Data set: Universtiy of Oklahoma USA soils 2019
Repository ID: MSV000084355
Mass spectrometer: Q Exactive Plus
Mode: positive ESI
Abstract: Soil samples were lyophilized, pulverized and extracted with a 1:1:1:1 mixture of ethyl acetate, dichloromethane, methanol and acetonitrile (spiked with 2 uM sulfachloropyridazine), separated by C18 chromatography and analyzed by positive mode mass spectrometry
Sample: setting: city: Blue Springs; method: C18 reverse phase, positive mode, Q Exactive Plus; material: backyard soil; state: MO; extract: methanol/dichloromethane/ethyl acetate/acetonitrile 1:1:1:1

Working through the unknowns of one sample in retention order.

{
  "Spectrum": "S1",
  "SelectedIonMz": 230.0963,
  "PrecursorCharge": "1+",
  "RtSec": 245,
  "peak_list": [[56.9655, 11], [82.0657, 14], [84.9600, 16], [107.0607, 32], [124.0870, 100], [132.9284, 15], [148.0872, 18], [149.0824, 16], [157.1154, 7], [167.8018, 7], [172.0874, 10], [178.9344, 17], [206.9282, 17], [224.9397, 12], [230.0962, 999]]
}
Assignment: By mass alone: 124.0870 C6H10N3+, 107.0607 C6H7N2+, 82.0657 C5H8N+. Candidate ion formulas, none certain: C9H16N3O2S+ (40% of fragment height).

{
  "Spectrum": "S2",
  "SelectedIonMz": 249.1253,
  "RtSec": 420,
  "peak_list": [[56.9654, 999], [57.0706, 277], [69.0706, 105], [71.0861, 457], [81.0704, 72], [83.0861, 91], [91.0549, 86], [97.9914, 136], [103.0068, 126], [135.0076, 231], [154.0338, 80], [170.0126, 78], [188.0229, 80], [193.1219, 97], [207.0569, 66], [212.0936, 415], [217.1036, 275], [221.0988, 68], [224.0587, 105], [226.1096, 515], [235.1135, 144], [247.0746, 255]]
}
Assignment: By mass alone: 91.0549 C7H7+, 83.0861 C6H11+, 81.0704 C6H9+, 71.0861 C5H11+, 69.0706 C5H9+, 57.0706 C4H9+.

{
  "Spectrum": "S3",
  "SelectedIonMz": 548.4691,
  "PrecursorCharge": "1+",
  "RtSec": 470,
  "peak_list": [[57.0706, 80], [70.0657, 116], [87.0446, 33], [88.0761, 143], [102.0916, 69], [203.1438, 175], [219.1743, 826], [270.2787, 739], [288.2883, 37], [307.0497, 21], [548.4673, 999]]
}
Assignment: Candidate ion formulas, none certain: C34H62NO4+ (89% of fragment height). Under C34H62NO4+: main product ions: 270.2787 C17H36NO+, 219.1743 C15H23O+, 203.1438 C14H19O+, 57.0706 C4H9+.

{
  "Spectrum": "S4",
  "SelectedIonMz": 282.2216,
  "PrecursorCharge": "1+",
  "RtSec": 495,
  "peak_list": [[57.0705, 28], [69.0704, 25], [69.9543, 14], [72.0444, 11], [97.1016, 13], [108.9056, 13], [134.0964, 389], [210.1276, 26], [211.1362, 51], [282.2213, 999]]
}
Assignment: [M+H]+ of C20H27N; best candidate, uncertain: N-phenyl-4-(2,4,4-trimethylpentan-2-yl)aniline, CC(C)(C)CC(C)(C)c1ccc(Nc2ccccc2)cc1.
Peaks:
57.0705 = C4H9+
69.0704 = C5H9+
134.0964 = C9H12N+
210.1276 = C15H16N+ (loss of C5H12)
211.1362 = C15H17N+•
282.2213 = C20H28N+ precursor
Structure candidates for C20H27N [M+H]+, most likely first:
N-phenyl-4-(2,4,4-trimethylpentan-2-yl)aniline, CC(C)(C)CC(C)(C)c1ccc(Nc2ccccc2)cc1 0.55
DBDPA, CC(C)(C)c1ccc(Nc2ccc(C(C)(C)C)cc2)cc1 0.10
4-(2-methylheptan-2-yl)-N-phenylaniline, CCCCCC(C)(C)c1ccc(Nc2ccccc2)cc1 0.06
other 0.29
